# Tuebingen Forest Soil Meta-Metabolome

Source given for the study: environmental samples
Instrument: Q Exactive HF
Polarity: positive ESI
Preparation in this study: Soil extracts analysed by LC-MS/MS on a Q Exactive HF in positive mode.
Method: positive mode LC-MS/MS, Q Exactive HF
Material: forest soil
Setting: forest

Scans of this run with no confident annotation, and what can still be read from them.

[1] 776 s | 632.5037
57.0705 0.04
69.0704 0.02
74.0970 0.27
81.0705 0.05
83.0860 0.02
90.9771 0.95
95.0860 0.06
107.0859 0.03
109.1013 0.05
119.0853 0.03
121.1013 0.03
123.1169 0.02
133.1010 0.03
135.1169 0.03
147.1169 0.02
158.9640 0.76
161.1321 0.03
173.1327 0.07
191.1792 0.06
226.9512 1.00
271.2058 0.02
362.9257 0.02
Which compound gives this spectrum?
Small ions: 95.0860 C7H11+. No confident formula. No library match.

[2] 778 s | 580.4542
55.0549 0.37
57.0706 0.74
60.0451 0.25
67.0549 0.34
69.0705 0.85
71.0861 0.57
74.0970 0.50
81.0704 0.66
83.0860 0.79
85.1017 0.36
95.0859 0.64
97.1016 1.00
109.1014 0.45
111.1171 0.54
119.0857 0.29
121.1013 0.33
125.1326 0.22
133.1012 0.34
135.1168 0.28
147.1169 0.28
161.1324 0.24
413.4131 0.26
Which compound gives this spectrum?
Small ions: 161.1324 C12H17+, 125.1326 C9H17+, 119.0857 C9H11+, 111.1171 C8H15+, 109.1014 C8H13+, 97.1016 C7H13+, 95.0859 C7H11+, 83.0860 C6H11+, 81.0704 C6H9+. No confident formula. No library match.

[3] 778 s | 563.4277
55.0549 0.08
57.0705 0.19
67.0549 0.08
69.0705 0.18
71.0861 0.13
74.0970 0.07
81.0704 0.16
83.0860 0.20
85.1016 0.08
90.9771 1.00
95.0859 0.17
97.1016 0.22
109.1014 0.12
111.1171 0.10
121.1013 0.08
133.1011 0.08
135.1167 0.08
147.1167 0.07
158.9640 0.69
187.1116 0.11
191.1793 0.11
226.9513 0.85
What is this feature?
Small ions: 111.1171 C8H15+, 109.1014 C8H13+, 97.1016 C7H13+, 95.0859 C7H11+, 85.1016 C6H13+, 83.0860 C6H11+, 81.0704 C6H9+. No confident formula. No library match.

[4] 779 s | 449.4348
55.0549 0.11 (C4H7+)
57.0705 0.34 (C4H9+)
67.0550 0.12 (C5H7+)
69.0705 0.32 (C5H9+)
71.0862 0.14 (C5H11+)
74.0970 1.00
81.0704 0.21 (C6H9+)
83.0860 0.26 (C6H11+)
85.1015 0.11 (C6H13+)
89.0602 0.26
95.0861 0.18 (C7H11+)
97.1016 0.23 (C7H13+)
105.0700 0.07 (C8H9+)
107.0856 0.07 (C8H11+)
109.1015 0.12 (C8H13+)
111.1170 0.12 (C8H15+)
119.0856 0.07 (C9H11+)
121.1012 0.09
133.0860 0.12
133.1008 0.11
147.1163 0.06
239.1486 0.06
Annotation?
Best ion formula, uncertain: C30H57O2+. Confidence 0.56.

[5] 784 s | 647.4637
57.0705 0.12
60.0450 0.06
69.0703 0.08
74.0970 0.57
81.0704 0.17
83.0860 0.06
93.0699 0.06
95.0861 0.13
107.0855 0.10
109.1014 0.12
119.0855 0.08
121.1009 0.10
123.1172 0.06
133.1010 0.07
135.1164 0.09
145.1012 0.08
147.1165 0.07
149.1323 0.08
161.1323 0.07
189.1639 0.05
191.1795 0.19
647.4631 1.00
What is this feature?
Small ions: 161.1323 C12H17+, 149.1323 C11H17+, 119.0855 C9H11+, 109.1014 C8H13+, 107.0855 C8H11+, 93.0699 C7H9+, 83.0860 C6H11+, 69.0703 C5H9+. No confident formula. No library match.

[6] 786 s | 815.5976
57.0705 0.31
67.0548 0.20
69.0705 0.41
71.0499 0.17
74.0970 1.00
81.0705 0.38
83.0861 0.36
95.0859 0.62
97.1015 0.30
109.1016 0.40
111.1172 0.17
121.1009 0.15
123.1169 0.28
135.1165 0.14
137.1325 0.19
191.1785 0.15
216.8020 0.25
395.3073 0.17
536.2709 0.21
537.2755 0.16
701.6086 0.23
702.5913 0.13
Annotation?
Small ions: 137.1325 C10H17+, 111.1172 C8H15+, 109.1016 C8H13+, 97.1015 C7H13+, 95.0859 C7H11+. No confident formula. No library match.

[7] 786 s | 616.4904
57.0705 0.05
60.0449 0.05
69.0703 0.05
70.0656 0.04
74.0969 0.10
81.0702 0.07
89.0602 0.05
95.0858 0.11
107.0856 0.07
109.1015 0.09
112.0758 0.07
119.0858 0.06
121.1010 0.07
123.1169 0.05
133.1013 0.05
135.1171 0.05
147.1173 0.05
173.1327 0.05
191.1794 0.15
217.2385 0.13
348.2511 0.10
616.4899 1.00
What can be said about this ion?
Small ions: 119.0858 C9H11+, 112.0758 C6H10NO+, 109.1015 C8H13+, 107.0856 C8H11+, 95.0858 C7H11+, 89.0602 C4H9O2+, 81.0702 C6H9+, 70.0656 C4H8N+, 69.0703 C5H9+. No confident formula. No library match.

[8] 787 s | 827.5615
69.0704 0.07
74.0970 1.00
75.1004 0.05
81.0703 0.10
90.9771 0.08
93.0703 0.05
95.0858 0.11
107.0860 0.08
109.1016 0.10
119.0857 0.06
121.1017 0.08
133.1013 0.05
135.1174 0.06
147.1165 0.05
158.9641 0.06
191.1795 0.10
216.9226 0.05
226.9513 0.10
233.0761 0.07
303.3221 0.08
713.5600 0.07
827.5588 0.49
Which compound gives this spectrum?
Small ions: 119.0857 C9H11+, 109.1016 C8H13+, 107.0860 C8H11+, 95.0858 C7H11+, 93.0703 C7H9+, 81.0703 C6H9+. No confident formula. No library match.

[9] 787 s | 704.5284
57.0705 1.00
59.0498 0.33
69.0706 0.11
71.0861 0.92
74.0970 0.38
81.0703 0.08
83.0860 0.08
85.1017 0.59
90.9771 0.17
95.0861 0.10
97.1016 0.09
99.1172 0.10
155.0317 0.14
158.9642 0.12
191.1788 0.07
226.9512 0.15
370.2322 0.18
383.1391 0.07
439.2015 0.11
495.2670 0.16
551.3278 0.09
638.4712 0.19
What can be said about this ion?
Small ions: 99.1172 C7H15+, 97.1016 C7H13+, 85.1017 C6H13+, 83.0860 C6H11+, 81.0703 C6H9+. No confident formula. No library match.

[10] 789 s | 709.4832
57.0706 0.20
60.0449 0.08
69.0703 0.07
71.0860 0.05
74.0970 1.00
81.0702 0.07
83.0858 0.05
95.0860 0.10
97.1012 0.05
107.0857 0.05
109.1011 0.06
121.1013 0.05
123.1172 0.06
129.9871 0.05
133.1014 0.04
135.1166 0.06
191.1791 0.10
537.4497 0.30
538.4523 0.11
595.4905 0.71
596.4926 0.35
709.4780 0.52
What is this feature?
Small ions: 109.1011 C8H13+, 95.0860 C7H11+, 83.0858 C6H11+, 81.0702 C6H9+, 69.0703 C5H9+. No confident formula. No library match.

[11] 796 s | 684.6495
57.0705 0.18 (C4H9+)
60.0450 0.53 (C2H6NO+)
67.0548 0.06 (C5H7+)
69.0705 0.10 (C5H9+)
71.0861 0.05 (C5H11+)
74.0970 1.00 (C4H12N+)
75.1004 0.08
81.0704 0.11 (C6H9+)
83.0860 0.09 (C6H11+)
95.0859 0.11 (C7H11+)
97.1013 0.06 (C7H13+)
109.1017 0.06 (C8H13+)
121.1013 0.06
135.1167 0.06
191.1793 0.17 (C14H23+)
264.2680 0.19 (C18H34N+)
282.2787 0.30 (C18H36NO+)
283.2827 0.07
300.2886 0.11
303.3279 0.05
666.6432 0.09
667.6428 0.07
Identity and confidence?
Likely formula C42H85NO5 ([M+H]+, ion C42H86NO5+). Confidence 0.99.

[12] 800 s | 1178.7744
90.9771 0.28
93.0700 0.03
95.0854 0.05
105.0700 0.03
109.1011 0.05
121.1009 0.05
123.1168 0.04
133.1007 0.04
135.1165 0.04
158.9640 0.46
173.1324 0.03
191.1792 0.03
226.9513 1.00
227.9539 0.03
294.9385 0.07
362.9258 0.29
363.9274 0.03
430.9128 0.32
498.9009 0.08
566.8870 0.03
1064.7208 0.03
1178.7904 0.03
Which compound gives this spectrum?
Small ions: 95.0854 C7H11+. No confident formula. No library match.

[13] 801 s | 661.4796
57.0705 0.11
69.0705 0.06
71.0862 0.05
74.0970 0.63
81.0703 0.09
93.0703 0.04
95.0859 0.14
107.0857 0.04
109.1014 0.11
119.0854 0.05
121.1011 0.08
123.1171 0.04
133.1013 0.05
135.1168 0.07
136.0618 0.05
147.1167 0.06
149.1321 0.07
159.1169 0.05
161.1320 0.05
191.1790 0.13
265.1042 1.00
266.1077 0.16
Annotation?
Small ions: 149.1321 C11H17+, 109.1014 C8H13+, 95.0859 C7H11+, 81.0703 C6H9+. No confident formula. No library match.

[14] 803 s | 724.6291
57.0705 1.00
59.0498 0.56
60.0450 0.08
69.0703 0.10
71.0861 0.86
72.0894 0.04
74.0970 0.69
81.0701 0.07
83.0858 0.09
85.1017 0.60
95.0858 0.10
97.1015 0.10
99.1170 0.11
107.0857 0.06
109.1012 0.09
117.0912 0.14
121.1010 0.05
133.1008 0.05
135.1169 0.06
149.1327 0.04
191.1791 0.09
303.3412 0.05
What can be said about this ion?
Small ions: 117.0912 C6H13O2+, 109.1012 C8H13+, 107.0857 C8H11+, 99.1170 C7H15+, 97.1015 C7H13+, 95.0858 C7H11+, 85.1017 C6H13+, 83.0858 C6H11+, 81.0701 C6H9+, 69.0703 C5H9+. No confident formula. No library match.

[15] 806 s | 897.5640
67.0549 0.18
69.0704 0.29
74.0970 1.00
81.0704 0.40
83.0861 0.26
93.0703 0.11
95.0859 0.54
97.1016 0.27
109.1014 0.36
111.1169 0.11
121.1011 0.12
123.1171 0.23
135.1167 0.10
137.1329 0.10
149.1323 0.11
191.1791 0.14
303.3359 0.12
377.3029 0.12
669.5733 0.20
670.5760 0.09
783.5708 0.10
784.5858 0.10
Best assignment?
Small ions: 149.1323 C11H17+, 137.1329 C10H17+, 111.1169 C8H15+, 109.1014 C8H13+, 97.1016 C7H13+, 95.0859 C7H11+, 93.0703 C7H9+. No confident formula. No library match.
